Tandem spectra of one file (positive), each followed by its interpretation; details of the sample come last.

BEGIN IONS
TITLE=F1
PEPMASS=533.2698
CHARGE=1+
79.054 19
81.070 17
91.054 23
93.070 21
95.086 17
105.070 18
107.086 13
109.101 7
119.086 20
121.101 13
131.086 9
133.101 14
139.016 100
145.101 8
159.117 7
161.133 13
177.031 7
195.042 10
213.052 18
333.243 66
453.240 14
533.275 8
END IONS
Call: Low-mass fragments fit 161.133 C12H17+, 159.117 C12H15+, 145.101 C11H13+, 133.101 C10H13+, 131.086 C10H11+, 121.101 C9H13+, 119.086 C9H11+, 109.101 C8H13+, 107.086 C8H11+, 105.070 C8H9+, 95.086 C7H11+, 93.070 C7H9+, 91.054 C7H7+, 81.070 C6H9+, 79.054 C6H7+. Commonly read as 91.054 (benzyl or tropylium), though other structures fit. Formula candidates: C26H46O7PS+, score 0.10. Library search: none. Retention 560 s.

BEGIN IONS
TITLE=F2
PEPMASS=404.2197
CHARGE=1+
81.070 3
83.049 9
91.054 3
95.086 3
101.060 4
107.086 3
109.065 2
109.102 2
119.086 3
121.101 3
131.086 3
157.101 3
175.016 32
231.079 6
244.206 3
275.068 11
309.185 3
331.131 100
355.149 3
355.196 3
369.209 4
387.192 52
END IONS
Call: Likely metal adduct ion. Retention 567 s.

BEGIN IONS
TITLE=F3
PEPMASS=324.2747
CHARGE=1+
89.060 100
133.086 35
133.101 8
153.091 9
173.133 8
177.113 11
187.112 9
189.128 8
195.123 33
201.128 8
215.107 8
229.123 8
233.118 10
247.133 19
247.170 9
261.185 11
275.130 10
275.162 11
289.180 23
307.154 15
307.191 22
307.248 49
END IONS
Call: Best ion formula, uncertain: C16H38NO5+. Another ion of the same compound would help confirm this. Retention 569 s.
Assigned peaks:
  m/z 307.248 C16H35O5+
  m/z 195.123 C8H19O5+
  m/z 177.113 C8H17O4+
  m/z 173.133 C13H17+
  m/z 153.091 C9H13O2+
  m/z 133.101 C10H13+
  m/z 133.086 C6H13O3+
  m/z 89.060 C4H9O2+

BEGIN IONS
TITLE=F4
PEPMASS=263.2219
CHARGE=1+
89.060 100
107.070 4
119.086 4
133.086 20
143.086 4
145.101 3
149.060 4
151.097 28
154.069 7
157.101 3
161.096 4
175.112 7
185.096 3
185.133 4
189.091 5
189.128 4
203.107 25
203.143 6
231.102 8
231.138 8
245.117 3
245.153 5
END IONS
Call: Tentatively 2-[2-(2-octoxyethoxy)ethoxy]ethanol, CCCCCCCCOCCOCCOCCO or a related isomer (C14H30O4, [M+H]+). Class: Organooxygen compounds. Retention 566 s.
Assigned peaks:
  m/z 151.097 C6H15O4+
Chance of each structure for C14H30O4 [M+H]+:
  20% 2-[2-(2-octoxyethoxy)ethoxy]ethanol, CCCCCCCCOCCOCCOCCO
  80% not listed

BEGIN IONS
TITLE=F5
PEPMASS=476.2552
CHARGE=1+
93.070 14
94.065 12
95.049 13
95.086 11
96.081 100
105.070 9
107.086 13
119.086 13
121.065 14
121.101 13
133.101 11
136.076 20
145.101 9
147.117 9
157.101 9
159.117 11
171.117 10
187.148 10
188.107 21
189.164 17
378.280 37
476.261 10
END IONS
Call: Precursor loses H3PO4 to 378.280. Low-mass fragments fit 171.117 C13H15+, 159.117 C12H15+, 157.101 C12H13+, 147.117 C11H15+, 145.101 C11H13+, 136.076 C8H10NO+, 133.101 C10H13+, 121.101 C9H13+, 121.065 C8H9O+, 119.086 C9H11+, 107.086 C8H11+, 105.070 C8H9+, 96.081 C6H10N+, 95.086 C7H11+, 95.049 C6H7O+, 94.065 C6H8N+, 93.070 C7H9+. Commonly read as 136.076 (tyrosine immonium), though other structures fit. No confident formula. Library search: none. Retention 561 s.

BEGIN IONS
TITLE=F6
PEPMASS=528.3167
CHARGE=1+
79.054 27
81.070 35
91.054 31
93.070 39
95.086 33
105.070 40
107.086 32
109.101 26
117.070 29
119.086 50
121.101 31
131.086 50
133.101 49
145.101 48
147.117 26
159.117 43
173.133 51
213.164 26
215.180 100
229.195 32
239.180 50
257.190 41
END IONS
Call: Best ion formula, uncertain: C27H46NO9+. Retention 571 s.
Assigned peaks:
  m/z 257.190 C18H25O+
  m/z 239.180 C18H23+
  m/z 229.195 C17H25+
  m/z 215.180 C16H23+
  m/z 213.164 C16H21+
  m/z 173.133 C13H17+
  m/z 159.117 C12H15+
  m/z 147.117 C11H15+
  m/z 145.101 C11H13+
  m/z 133.101 C10H13+
  m/z 131.086 C10H11+
  m/z 121.101 C9H13+
  m/z 119.086 C9H11+
  m/z 117.070 C9H9+
  m/z 109.101 C8H13+
  m/z 107.086 C8H11+
  m/z 105.070 C8H9+
  m/z 95.086 C7H11+
  m/z 93.070 C7H9+
  m/z 91.054 C7H7+
  m/z 81.070 C6H9+
  m/z 79.054 C6H7+

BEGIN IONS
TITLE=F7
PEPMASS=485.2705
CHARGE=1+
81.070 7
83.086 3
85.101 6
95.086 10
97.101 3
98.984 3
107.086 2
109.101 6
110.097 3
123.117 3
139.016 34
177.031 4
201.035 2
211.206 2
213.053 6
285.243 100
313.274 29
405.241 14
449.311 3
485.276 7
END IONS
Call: Low-mass fragments fit 109.101 C8H13+, 95.086 C7H11+, 85.101 C6H13+, 81.070 C6H9+. No confident formula. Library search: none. Retention 571 s.

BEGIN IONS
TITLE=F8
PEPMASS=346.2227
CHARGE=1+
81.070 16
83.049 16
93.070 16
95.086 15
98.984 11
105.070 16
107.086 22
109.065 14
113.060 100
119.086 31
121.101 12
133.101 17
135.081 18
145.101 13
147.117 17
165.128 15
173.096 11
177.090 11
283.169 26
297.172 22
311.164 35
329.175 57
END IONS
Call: Best ion formula, uncertain: C17H32NO6+. The call may need more than this one scan. Retention 559 s.
Assigned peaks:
  m/z 173.096 C12H13O+
  m/z 165.128 C11H17O+
  m/z 147.117 C11H15+
  m/z 145.101 C11H13+
  m/z 135.081 C9H11O+
  m/z 133.101 C10H13+
  m/z 121.101 C9H13+
  m/z 119.086 C9H11+
  m/z 113.060 C6H9O2+
  m/z 109.065 C7H9O+
  m/z 107.086 C8H11+
  m/z 105.070 C8H9+
  m/z 95.086 C7H11+
  m/z 93.070 C7H9+
  m/z 83.049 C5H7O+
  m/z 81.070 C6H9+

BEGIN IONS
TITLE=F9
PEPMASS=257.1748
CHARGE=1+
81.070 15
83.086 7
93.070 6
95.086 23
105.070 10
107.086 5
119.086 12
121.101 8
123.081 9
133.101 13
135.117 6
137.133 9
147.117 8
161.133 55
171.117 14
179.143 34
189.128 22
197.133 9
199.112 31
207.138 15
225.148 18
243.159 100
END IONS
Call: A weak lead: FA 13:2;O2 methyl ester, C14H24O4, [M+H]+. Retention 570 s.
Assigned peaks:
  m/z 243.159 C13H23O4+
  m/z 225.148 C13H21O3+
  m/z 207.138 C13H19O2+
  m/z 189.128 C13H17O+
  m/z 179.143 C12H19O+
  m/z 171.117 C13H15+
  m/z 161.133 C12H17+
  m/z 147.117 C11H15+
  m/z 137.133 C10H17+
  m/z 135.117 C10H15+
  m/z 133.101 C10H13+
  m/z 123.081 C8H11O+
  m/z 121.101 C9H13+
  m/z 119.086 C9H11+
  m/z 107.086 C8H11+
  m/z 105.070 C8H9+
  m/z 95.086 C7H11+
  m/z 93.070 C7H9+
  m/z 83.086 C6H11+
  m/z 81.070 C6H9+

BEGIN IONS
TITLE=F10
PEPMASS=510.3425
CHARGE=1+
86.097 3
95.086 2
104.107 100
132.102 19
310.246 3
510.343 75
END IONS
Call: Likely LDGCC 18:4, CCC=CCC=CCC=CCC=CCCCCC(=O)OCC(O)COC(OCC[N+](C)(C)C)C(=O)[O-] or a close isomer (C28H47NO7, [M+H]+). Class: Fatty Acyls. Retention 562 s.
Assigned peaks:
  m/z 510.343 precursor
  m/z 132.102 C6H14NO2+
  m/z 104.107 C5H14NO+
Chance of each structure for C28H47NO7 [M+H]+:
  76% LDGCC 18:4, CCC=CCC=CCC=CCC=CCCCCC(=O)OCC(O)COC(OCC[N+](C)(C)C)C(=O)[O-]
  24% not listed

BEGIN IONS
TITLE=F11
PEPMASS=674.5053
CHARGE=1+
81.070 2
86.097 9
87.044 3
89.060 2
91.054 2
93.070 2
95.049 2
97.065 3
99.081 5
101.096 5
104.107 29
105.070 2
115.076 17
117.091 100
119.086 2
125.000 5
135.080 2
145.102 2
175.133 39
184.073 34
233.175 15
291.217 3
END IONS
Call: Low-mass fragments fit 117.091 C6H13O2+, 115.076 C6H11O2+, 104.107 C5H14NO+, 101.096 C6H13O+, 86.097 C5H12N+. Commonly read as 104.107 (choline), though other structures fit. No confident formula. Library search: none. Retention 567 s.

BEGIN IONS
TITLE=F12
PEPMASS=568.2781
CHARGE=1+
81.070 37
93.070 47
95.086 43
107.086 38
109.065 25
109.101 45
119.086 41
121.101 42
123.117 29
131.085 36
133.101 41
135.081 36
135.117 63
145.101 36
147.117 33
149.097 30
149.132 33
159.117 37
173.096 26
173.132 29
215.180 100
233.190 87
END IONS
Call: A weak lead: SQMG 16:3, C25H42O11S, [M+NH4]+. Retention 566 s.
Assigned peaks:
  m/z 233.190 C16H25O+
  m/z 215.180 C16H23+
  m/z 173.132 C13H17+
  m/z 173.096 C12H13O+
  m/z 159.117 C12H15+
  m/z 149.132 C11H17+
  m/z 149.097 C10H13O+
  m/z 147.117 C11H15+
  m/z 145.101 C11H13+
  m/z 135.117 C10H15+
  m/z 135.081 C9H11O+
  m/z 133.101 C10H13+
  m/z 131.085 C10H11+
  m/z 123.117 C9H15+
  m/z 121.101 C9H13+
  m/z 119.086 C9H11+
  m/z 109.101 C8H13+
  m/z 109.065 C7H9O+
  m/z 107.086 C8H11+
  m/z 95.086 C7H11+
  m/z 93.070 C7H9+
  m/z 81.070 C6H9+

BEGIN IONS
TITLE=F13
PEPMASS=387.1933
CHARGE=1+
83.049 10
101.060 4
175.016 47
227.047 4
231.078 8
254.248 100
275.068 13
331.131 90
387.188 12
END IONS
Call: Likely formula C21H26N2O5 ([M+H]+, ion C21H27N2O5+). Much of the strong signal is not assigned to this ion. Retention 567 s.

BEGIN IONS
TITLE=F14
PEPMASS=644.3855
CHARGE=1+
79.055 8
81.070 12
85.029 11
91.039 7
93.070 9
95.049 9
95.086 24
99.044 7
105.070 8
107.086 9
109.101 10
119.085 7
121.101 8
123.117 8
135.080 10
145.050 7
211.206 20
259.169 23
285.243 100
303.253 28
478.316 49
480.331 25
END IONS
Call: The ion is C29H58NO14+. Class: Glycerolipids. This scan alone may not settle the call. Retention 567 s.
Assigned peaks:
  m/z 480.331 C27H46NO6+
  m/z 478.316 C27H44NO6+
  m/z 303.253 C17H35O4+
  m/z 285.243 C17H33O3+
  m/z 259.169 C17H23O2+
  m/z 211.206 C14H27O+
  m/z 145.050 C6H9O4+
  m/z 135.080 C9H11O+
  m/z 123.117 C9H15+
  m/z 121.101 C9H13+
  m/z 119.085 C9H11+
  m/z 109.101 C8H13+
  m/z 107.086 C8H11+
  m/z 105.070 C8H9+
  m/z 99.044 C5H7O2+
  m/z 95.086 C7H11+
  m/z 95.049 C6H7O+
  m/z 93.070 C7H9+
  m/z 91.039 C3H7O3+
  m/z 85.029 C4H5O2+
  m/z 81.070 C6H9+
  m/z 79.055 C6H7+

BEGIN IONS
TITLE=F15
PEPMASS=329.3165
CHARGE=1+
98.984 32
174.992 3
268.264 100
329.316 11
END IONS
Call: Tentatively N,N-dimethyl-3-(tetradecanoylamino)propan-1-amine oxide, CCCCCCCCCCCCCC(=O)NCCC[N+](C)(C)[O-] or a related isomer (C19H40N2O2, [M+H]+). Class: Fatty Acyls. Retention 556 s.
Assigned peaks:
  m/z 329.316 precursor
  m/z 268.264 C17H34NO+
Chance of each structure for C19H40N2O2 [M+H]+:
  57% N,N-dimethyl-3-(tetradecanoylamino)propan-1-amine oxide, CCCCCCCCCCCCCC(=O)NCCC[N+](C)(C)[O-]
  43% not listed

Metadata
Source given for the study: Ocean Environmental Samples
Acquired on: Q Exactive
Study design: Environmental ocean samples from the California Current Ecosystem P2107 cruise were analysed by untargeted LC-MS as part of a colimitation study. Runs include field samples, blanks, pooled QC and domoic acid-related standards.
Method: Q Exactive
Data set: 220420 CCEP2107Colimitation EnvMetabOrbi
Tags: Ocean
